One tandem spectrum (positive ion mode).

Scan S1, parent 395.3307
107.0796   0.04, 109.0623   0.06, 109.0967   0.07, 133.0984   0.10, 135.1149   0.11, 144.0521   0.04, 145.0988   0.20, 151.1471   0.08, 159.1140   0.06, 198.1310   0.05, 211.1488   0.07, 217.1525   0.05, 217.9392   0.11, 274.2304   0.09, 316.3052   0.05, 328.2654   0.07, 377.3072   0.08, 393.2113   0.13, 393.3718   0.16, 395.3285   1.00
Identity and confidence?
Best ion formula, uncertain: C28H43O+. Eluted at 559 s.

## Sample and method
Sample origin: Homo sapiens
Mass spectrometer: maXis
Study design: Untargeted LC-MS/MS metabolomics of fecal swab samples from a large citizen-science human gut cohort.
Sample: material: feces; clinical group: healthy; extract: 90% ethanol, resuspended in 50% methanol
Project: AmericanGut3K dataset
Tags: Fecal
Repository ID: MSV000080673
